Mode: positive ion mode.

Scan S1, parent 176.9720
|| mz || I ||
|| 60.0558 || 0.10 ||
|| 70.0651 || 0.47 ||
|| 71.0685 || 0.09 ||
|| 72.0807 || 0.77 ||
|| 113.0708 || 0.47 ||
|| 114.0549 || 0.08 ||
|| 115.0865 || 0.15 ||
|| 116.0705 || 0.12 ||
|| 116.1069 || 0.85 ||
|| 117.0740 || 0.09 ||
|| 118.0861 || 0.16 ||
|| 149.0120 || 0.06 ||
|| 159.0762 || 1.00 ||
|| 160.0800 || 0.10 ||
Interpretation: Reads as iron adduct ion (FeC3H7NO4+). This scan alone may not settle the call. Estimated probability 0.90. Observed at 0.2 min.

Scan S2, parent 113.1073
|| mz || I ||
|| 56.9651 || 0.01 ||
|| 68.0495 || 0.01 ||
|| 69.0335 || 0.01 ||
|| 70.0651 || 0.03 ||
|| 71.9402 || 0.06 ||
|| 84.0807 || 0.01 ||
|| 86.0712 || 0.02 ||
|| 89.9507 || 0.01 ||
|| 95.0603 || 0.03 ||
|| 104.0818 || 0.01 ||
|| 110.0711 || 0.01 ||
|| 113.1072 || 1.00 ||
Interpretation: Ion C6H13N2+, likely [M+H]+ of C6H12N2; structure open. Observed at 0.2 min.

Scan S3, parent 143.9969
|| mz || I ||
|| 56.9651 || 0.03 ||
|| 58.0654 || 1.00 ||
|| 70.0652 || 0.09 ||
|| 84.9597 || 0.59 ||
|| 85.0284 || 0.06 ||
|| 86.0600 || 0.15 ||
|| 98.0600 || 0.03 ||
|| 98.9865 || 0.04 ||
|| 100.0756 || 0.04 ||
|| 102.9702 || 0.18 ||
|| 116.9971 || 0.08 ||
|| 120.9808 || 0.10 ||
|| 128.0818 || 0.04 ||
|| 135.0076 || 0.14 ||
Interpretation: No annotation. Observed at 0.3 min.

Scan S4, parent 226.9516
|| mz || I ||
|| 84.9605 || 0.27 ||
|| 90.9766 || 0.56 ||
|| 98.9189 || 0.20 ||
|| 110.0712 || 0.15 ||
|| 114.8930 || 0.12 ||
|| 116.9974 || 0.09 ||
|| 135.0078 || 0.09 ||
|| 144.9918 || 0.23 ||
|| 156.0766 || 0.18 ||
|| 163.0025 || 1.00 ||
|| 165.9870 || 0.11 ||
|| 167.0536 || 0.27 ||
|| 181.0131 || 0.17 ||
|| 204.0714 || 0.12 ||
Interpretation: Likely inorganic or metal-containing ion. This scan alone may not settle the call. Estimated probability 0.78. Observed at 0.3 min.

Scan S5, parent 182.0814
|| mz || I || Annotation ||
|| 96.9718 || 0.06 ||  ||
|| 112.9667 || 0.26 ||  ||
|| 119.0491 || 0.15 || C8H7O+ loss of CH5NO2 ||
|| 123.0439 || 0.31 || C7H7O2+ loss of C2H5NO ||
|| 128.0191 || 0.15 ||  ||
|| 130.9773 || 0.13 ||  ||
|| 136.0010 || 0.06 ||  ||
|| 136.0756 || 1.00 || C8H10NO+ loss of CH2O2 ||
|| 137.0792 || 0.06 ||  ||
|| 140.9615 || 0.11 ||  ||
|| 147.0439 || 0.18 || C9H7O2+ loss of H2O + NH3 ||
|| 158.9721 || 0.19 ||  ||
|| 165.0545 || 0.57 || C9H9O3+ loss of NH3 ||
|| 182.0809 || 0.13 || C9H12NO3+ precursor ||
Interpretation: Ion C9H12NO3+, likely [M+H]+ of C9H11NO3; structure open. This scan alone may not settle the call. Estimated probability 0.91. Observed at 0.3 min.
Chance of each structure for C9H11NO3 [M+H]+: Tyrosine, NC(Cc1ccc(O)cc1)C(=O)O 0.32; o-Tyrosine, NC(Cc1ccccc1O)C(=O)O 0.04; other 0.64

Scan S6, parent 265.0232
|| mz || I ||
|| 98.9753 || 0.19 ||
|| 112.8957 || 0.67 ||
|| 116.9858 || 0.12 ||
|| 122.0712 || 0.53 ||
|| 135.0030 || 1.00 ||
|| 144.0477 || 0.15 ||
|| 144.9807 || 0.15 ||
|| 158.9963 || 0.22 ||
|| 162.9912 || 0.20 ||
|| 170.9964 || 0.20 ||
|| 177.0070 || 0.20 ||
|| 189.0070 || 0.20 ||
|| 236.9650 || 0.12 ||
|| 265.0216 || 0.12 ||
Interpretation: Reads as calcium adduct ion (CaC7H13O8+). This scan alone may not settle the call. Estimated probability 0.95. Observed at 0.3 min.

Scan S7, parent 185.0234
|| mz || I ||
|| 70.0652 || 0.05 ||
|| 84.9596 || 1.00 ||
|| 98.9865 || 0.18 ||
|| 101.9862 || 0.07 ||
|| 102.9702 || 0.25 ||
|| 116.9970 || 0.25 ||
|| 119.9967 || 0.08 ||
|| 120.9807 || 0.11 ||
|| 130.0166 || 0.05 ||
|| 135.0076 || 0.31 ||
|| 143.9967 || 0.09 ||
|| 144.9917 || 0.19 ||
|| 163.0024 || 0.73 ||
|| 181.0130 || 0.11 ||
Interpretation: Reads as calcium adduct ion (CaC5H9N2O3+). Estimated probability 0.78. Observed at 0.3 min.

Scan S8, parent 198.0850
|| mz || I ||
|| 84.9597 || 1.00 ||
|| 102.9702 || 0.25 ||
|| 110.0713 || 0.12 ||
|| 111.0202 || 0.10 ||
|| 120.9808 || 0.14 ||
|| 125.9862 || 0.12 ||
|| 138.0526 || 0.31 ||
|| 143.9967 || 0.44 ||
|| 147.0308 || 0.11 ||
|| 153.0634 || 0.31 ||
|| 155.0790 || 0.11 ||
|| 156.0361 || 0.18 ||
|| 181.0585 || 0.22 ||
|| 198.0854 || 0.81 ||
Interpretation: Best ion formula, uncertain: C6H13N3NaO3+. Much of the strong signal is not assigned to this ion. Observed at 0.3 min.

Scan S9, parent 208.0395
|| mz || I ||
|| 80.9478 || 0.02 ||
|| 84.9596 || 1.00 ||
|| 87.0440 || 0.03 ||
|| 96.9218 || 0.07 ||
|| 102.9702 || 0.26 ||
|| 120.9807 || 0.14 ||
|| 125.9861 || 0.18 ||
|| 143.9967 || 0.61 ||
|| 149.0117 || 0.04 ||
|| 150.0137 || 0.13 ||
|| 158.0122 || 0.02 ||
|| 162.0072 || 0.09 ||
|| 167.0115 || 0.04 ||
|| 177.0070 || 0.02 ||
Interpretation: Reads as calcium adduct ion (CaC7H10N3O2+). Estimated probability 0.80. Observed at 0.3 min.

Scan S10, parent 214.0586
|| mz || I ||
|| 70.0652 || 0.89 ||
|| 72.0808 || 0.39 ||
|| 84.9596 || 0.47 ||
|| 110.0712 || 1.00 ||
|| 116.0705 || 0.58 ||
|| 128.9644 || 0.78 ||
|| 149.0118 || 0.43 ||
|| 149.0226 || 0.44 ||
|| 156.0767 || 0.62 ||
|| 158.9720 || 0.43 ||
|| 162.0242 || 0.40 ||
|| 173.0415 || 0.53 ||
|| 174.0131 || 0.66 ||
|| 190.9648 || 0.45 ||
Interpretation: Best ion formula, uncertain: C6H13KN3O3+. This ion alone may not settle the call. Observed at 0.3 min.

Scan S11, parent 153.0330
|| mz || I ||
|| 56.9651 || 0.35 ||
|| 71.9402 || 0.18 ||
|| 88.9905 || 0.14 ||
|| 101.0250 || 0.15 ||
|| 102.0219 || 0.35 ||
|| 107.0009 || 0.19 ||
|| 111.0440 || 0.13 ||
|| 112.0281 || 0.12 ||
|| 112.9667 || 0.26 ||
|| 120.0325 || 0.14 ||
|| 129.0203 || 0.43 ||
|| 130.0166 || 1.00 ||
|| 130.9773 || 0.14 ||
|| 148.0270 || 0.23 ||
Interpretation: Unassigned. Observed at 0.3 min.

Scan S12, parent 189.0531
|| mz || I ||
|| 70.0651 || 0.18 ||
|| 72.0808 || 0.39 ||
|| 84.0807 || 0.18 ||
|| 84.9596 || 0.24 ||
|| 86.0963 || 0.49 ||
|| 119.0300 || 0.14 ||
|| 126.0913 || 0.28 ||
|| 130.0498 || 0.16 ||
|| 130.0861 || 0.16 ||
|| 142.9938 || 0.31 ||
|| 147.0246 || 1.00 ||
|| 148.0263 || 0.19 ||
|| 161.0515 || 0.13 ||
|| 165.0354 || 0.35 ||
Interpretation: Low-mass fragments fit 126.0913 C7H12NO+, 84.0807 C5H10N+, 72.0808 C4H10N+, 70.0651 C4H8N+. Often a marker: 84.0807 (lysine or pipecolate immonium), 70.0651 (proline immonium); isomers are possible. Observed at 0.3 min.

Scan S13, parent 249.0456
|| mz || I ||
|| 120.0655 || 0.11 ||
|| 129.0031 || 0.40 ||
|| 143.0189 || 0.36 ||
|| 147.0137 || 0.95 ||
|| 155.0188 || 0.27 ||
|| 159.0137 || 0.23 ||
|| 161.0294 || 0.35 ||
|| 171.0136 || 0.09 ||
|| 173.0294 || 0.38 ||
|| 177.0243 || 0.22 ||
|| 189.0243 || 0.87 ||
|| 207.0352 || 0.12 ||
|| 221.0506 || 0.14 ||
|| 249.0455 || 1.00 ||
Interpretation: Neutral losses: CO to 221.0506, C2H2O to 207.0352, C2H4O2 to 189.0243. Observed at 0.3 min.

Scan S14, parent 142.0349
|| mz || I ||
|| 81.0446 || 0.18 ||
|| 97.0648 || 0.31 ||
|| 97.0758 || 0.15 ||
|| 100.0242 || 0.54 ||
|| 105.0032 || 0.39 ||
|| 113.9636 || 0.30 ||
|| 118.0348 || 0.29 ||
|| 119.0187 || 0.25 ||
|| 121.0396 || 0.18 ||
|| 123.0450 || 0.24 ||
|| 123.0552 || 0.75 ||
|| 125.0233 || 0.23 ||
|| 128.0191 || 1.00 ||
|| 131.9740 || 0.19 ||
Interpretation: Neutral losses: C2H2O to 100.0242. Observed at 0.3 min.

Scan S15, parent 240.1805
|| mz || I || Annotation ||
|| 89.0596 || 0.42 || C4H9O2+ loss of C6H17NO3 ||
|| 90.0549 || 0.05 ||  ||
|| 133.0859 || 0.27 ||  ||
|| 144.9975 || 0.14 ||  ||
|| 151.0962 || 0.05 || C6H15O4+ loss of C4H11NO ||
|| 154.0498 || 0.05 ||  ||
|| 171.0131 || 0.15 ||  ||
|| 177.1120 || 0.05 || C8H17O4+ loss of C2H9NO ||
|| 181.0483 || 0.05 ||  ||
|| 182.0460 || 0.05 ||  ||
|| 191.0386 || 0.09 ||  ||
|| 195.1227 || 1.00 || C8H19O5+ loss of C2H7N ||
|| 196.0603 || 0.05 ||  ||
|| 200.0438 || 0.15 ||  ||
Interpretation: Ion C10H26NO5+, likely [M+NH4]+ of C10H22O5; structure open. This scan alone may not settle the call. Estimated probability 0.72. Observed at 0.3 min.
Chance of each structure for C10H22O5 [M+NH4]+: 3,6,9,12-Tetraoxatetradecan-1-ol, CCOCCOCCOCCOCCO 0.15; other 0.85

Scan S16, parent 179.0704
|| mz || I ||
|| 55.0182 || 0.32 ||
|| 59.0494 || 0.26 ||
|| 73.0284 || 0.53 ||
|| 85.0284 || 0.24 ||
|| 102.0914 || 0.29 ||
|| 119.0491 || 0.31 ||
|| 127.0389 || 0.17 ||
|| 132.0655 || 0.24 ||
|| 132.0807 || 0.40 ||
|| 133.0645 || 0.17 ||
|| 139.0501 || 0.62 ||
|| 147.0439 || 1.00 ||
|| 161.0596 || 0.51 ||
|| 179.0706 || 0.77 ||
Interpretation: Neutral losses: H2O to 161.0596, CH4O to 147.0439, CH2O2 to 133.0645, C2H4O2 to 119.0491. Low-mass fragments fit 139.0501 C6H7N2O2+, 127.0389 C6H7O3+, 102.0914 C5H12NO+, 85.0284 C4H5O2+, 73.0284 C3H5O2+, 59.0494 C3H7O+, 55.0182 C3H3O+. Observed at 0.4 min.

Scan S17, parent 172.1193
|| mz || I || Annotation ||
|| 70.0652 || 1.00 || C4H8N+ loss of C2H6N4O ||
|| 84.0443 || 0.12 || C4H6NO+ loss of C2H8N4 ||
|| 86.0963 || 0.47 ||  ||
|| 89.0709 || 0.13 || C3H9N2O+ loss of C3H5N3 ||
|| 112.0757 || 0.11 ||  ||
|| 112.0868 || 0.71 || C5H10N3+ loss of CH4N2O ||
|| 116.0705 || 0.18 ||  ||
|| 128.0229 || 0.11 ||  ||
|| 130.0498 || 0.14 ||  ||
|| 131.0533 || 0.12 ||  ||
|| 131.9297 || 0.13 ||  ||
|| 132.1018 || 0.18 ||  ||
|| 149.9402 || 0.50 ||  ||
|| 172.1193 || 0.29 || C6H14N5O+ precursor ||
Interpretation: Ion C6H14N5O+, likely [M+H]+ of C6H13N5O; structure open. Estimated probability 0.77. Observed at 0.4 min.

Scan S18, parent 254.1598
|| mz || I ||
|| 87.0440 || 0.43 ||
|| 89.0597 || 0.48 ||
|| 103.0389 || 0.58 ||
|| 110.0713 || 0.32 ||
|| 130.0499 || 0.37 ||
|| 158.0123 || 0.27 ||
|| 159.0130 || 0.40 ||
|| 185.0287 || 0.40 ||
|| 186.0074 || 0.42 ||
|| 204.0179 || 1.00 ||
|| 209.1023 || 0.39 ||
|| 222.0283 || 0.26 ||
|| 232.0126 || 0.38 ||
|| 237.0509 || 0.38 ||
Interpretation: Best ion formula, uncertain: C10H24NO6+. This scan alone may not settle the call. Observed at 0.4 min.

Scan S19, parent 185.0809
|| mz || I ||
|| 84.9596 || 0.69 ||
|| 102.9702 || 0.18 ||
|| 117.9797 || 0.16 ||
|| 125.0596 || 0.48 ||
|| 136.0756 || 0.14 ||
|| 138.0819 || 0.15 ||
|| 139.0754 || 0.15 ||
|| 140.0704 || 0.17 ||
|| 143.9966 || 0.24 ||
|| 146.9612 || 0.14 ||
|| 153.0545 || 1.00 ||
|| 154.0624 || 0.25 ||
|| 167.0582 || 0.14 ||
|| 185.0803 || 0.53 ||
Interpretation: Neutral losses: CH4O to 153.0545, CH2O2 to 139.0754, C2H4O2 to 125.0596. Low-mass fragments fit 153.0545 C8H9O3+, 140.0704 C7H10NO2+, 139.0754 C8H11O2+, 136.0756 C8H10NO+, 125.0596 C7H9O2+. Observed at 0.4 min.

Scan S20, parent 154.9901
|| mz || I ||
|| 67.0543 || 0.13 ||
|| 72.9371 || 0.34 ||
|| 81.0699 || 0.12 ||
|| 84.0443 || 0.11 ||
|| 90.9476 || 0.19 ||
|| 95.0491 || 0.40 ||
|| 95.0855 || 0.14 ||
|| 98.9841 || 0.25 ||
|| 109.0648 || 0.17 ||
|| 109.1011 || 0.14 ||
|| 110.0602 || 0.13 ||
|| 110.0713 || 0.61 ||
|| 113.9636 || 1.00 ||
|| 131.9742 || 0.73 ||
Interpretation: Reads as iron adduct ion (FeC4H7N2O+). Estimated probability 0.89. Observed at 0.4 min.

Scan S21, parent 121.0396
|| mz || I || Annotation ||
|| 66.0339 || 0.01 || C4H4N+ loss of C2HNO ||
|| 74.0601 || 0.01 ||  ||
|| 91.0542 || 0.01 ||  ||
|| 93.0447 || 0.22 || C5H5N2+ loss of CO ||
|| 93.0698 || 0.01 ||  ||
|| 94.0480 || 0.01 ||  ||
|| 103.0542 || 0.02 ||  ||
|| 121.0395 || 1.00 || C6H5N2O+ precursor ||
Interpretation: Ion C6H5N2O+, likely [M+H]+ of C6H4N2O; structure open. Estimated probability 0.77. Observed at 0.4 min.

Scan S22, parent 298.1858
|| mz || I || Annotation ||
|| 87.0441 || 0.14 || C4H7O2+ ||
|| 89.0596 || 0.24 || C4H9O2+ ||
|| 103.0389 || 0.44 || C4H7O3+ loss of C8H21NO4 ||
|| 121.0396 || 0.12 ||  ||
|| 121.0860 || 0.15 || C5H13O3+ loss of C7H15NO4 ||
|| 131.0702 || 0.15 || C6H11O3+ loss of C6H17NO4 ||
|| 133.0859 || 0.31 || C6H13O3+ loss of C6H15NO4 ||
|| 136.0757 || 0.14 ||  ||
|| 139.0502 || 0.24 ||  ||
|| 152.0566 || 0.24 ||  ||
|| 166.0718 || 0.13 || C5H12NO5+ loss of C7H16O2 ||
|| 207.1226 || 0.36 || C9H19O5+ loss of C3H9NO2 ||
|| 235.1172 || 0.25 || C10H19O6+ loss of C2H9NO ||
|| 253.1280 || 1.00 || C10H21O7+ loss of C2H7N ||
Interpretation: Ion C12H28NO7+, likely [M+NH4]+ of C12H24O7; structure open. This scan alone may not settle the call. Estimated probability 0.90. Observed at 0.4 min.
Chance of each structure for C12H24O7 [M+NH4]+: CCOC(=O)COCCOCCOCCOCCO 0.43; other 0.57

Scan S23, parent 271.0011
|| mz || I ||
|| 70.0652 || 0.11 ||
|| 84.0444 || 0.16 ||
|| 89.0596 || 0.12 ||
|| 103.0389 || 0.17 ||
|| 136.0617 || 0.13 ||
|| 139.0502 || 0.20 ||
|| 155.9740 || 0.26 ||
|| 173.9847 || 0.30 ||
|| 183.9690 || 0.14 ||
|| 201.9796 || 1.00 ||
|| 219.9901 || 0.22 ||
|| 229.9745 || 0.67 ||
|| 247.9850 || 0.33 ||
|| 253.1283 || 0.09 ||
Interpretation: Low-mass fragments fit 70.0652 C4H8N+. Observed at 0.4 min.

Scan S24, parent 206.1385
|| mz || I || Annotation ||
|| 58.0654 || 0.10 || C3H8N+ loss of C6H12O4 ||
|| 60.0446 || 0.16 || C2H6NO+ loss of C7H14O3 ||
|| 76.0757 || 1.00 || C3H10NO+ loss of C6H10O3 ||
|| 102.0549 || 0.27 || C4H8NO2+ (piece *C(=O)NCCCO) ||
|| 118.0862 || 0.10 || C5H12NO2+ loss of C4H8O2 ||
|| 120.0807 || 0.86 || C8H10N+ loss of CH10O4 ||
|| 142.0498 || 0.12 ||  ||
|| 146.0448 || 0.15 ||  ||
|| 160.0604 || 0.20 ||  ||
|| 162.1024 || 0.09 ||  ||
|| 166.0861 || 0.35 ||  ||
|| 170.1174 || 0.17 || C9H16NO2+ loss of 2 H2O ||
|| 188.1280 || 0.38 || C9H18NO3+ loss of H2O ||
|| 206.1382 || 0.96 || C9H20NO4+ precursor ||
Interpretation: Likely Dexpanthenol, CC(C)(CO)C(O)C(=O)NCCCO (C9H19NO4, [M+H]+). Class: Fatty Acyls. Estimated probability 0.78. Observed at 0.4 min.
Chance of each structure for C9H19NO4 [M+H]+: Dexpanthenol, CC(C)(CO)C(O)C(=O)NCCCO 0.78; other 0.22

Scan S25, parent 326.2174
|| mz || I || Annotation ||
|| 86.0964 || 0.54 || C5H12N+ ||
|| 89.0597 || 0.48 || C4H9O2+ ||
|| 104.1070 || 0.05 || C5H14NO+ ||
|| 107.0702 || 0.05 || C4H11O3+ ||
|| 132.1019 || 0.70 || C6H14NO2+ loss of C8H18O5 ||
|| 133.0859 || 0.27 || C6H13O3+ loss of C8H19NO4 ||
|| 136.0757 || 0.07 || C8H10NO+ loss of C6H22O6 ||
|| 165.0543 || 0.06 || C9H9O3+ loss of C5H23NO4 ||
|| 177.1120 || 0.06 || C8H17O4+ loss of C6H15NO3 ||
|| 182.0805 || 0.05 ||  ||
|| 184.0737 || 0.07 ||  ||
|| 195.1227 || 1.00 || C8H19O5+ loss of C6H13NO2 ||
|| 280.1175 || 0.05 ||  ||
|| 308.1122 || 0.07 ||  ||
Interpretation: Best ion formula, uncertain: C14H32NO7+. This ion alone may not settle the call. Estimated probability 0.71. Observed at 0.4 min.

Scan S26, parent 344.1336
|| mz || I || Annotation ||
|| 70.0651 || 0.30 || C4H8N+ ||
|| 86.0964 || 0.13 || C5H12N+ ||
|| 105.0334 || 0.48 || C7H5O+ ||
|| 132.1018 || 0.12 || C6H14NO2+ ||
|| 136.0757 || 0.17 || C8H10NO+ ||
|| 148.0754 || 0.23 || C9H10NO+ loss of C6H12O7 ||
|| 163.0752 || 0.66 || C10H11O2+ loss of C5H11NO6 ||
|| 164.0788 || 0.10 ||  ||
|| 165.0545 || 0.22 || C9H9O3+ loss of C6H13NO5 ||
|| 182.0809 || 0.25 || C9H12NO3+ loss of C6H10O5 ||
|| 194.0810 || 0.20 || C10H12NO3+ loss of C5H10O5 ||
|| 280.1174 || 0.35 || C14H18NO5+ loss of CH2O2 + H2O ||
|| 308.1126 || 0.49 || C15H18NO6+ loss of 2 H2O ||
|| 326.1232 || 1.00 || C15H20NO7+ loss of H2O ||
Interpretation: Tentatively N-Fructosyl tyrosine, O=C(O)C(Cc1ccc(O)cc1)NCC1(O)OC(CO)C(O)C1O or a related isomer (C15H21NO8, [M+H]+). Estimated probability 0.67. Observed at 0.4 min.
Chance of each structure for C15H21NO8 [M+H]+: N-(1-deoxy-fructopyranos-1-yl)-tyrosine betaine, O=C(O)C(Cc1ccc(O)cc1)NCC1(O)OCC(O)C(O)C1O 0.17; N-Fructosyl tyrosine, O=C(O)C(Cc1ccc(O)cc1)NCC1(O)OC(CO)C(O)C1O 0.09; other 0.74

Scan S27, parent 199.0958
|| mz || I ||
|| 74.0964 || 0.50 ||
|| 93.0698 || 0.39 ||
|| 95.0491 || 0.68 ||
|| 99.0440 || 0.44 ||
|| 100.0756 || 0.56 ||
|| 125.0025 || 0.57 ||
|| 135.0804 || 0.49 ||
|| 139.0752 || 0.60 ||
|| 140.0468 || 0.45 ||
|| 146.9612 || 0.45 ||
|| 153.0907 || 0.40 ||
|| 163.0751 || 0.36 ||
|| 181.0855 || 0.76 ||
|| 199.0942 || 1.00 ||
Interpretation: Neutral losses: H2O to 181.0855, CH2O2 to 153.0907, C2H4O2 to 139.0752, CH2O2 + H2O to 135.0804. Low-mass fragments fit 135.0804 C9H11O+, 99.0440 C5H7O2+, 95.0491 C6H7O+, 93.0698 C7H9+. Observed at 0.4 min.

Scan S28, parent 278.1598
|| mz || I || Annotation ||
|| 70.0652 || 0.31 || C4H8N+ ||
|| 86.0964 || 0.47 || C5H12N+ loss of C7H12O6 ||
|| 87.0440 || 0.28 || C4H7O2+ loss of C8H17NO4 ||
|| 99.0441 || 0.25 || C5H7O2+ loss of C7H17NO4 ||
|| 116.0706 || 0.24 || C5H10NO2+ loss of C7H14O4 ||
|| 132.1019 || 0.47 || C6H14NO2+ loss of C6H10O4 ||
|| 136.0757 || 0.26 || C8H10NO+ loss of C4H14O5 ||
|| 149.0233 || 0.55 || C8H5O3+ loss of C4H19NO3 ||
|| 159.0651 || 1.00 || C7H11O4+ loss of C5H13NO2 ||
|| 176.0819 || 0.41 ||  ||
|| 231.1424 || 0.28 ||  ||
|| 259.1364 || 0.27 ||  ||
|| 261.1234 || 0.27 ||  ||
|| 278.1591 || 0.64 || C12H24NO6+ precursor ||
Interpretation: Best ion formula, uncertain: C12H24NO6+. This spectrum alone may not be enough to confirm it. Estimated probability 0.65. Observed at 0.4 min.

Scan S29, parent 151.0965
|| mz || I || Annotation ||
|| 70.0652 || 0.05 ||  ||
|| 87.0040 || 0.03 ||  ||
|| 88.0230 || 0.03 ||  ||
|| 88.0757 || 0.08 ||  ||
|| 89.0596 || 1.00 || C4H9O2+ loss of C2H6O2 ||
|| 95.0855 || 0.04 ||  ||
|| 105.0698 || 0.04 ||  ||
|| 107.0702 || 0.04 || C4H11O3+ loss of C2H4O ||
|| 114.0913 || 0.04 ||  ||
|| 123.0804 || 0.07 ||  ||
|| 128.0192 || 0.10 ||  ||
|| 132.1019 || 0.26 ||  ||
|| 133.1058 || 0.03 ||  ||
|| 151.0959 || 0.04 || C6H15O4+ precursor ||
Interpretation: [M+H]+ of C6H14O4; best candidate, uncertain: Triethylene glycol, OCCOCCOCCO. Estimated probability 0.52. Observed at 0.4 min.
Chance of each structure for C6H14O4 [M+H]+: Triethylene glycol, OCCOCCOCCO 0.52; other 0.48

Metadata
Source given for the study: built environment
Mass spectrometer: Q Exactive
Setting: office building
Surface location: couch_Rarmrest
Method: C18 positive ESI Q Exactive Plus
Extract: 50% ethanol
Material: cloth surface swab
Title: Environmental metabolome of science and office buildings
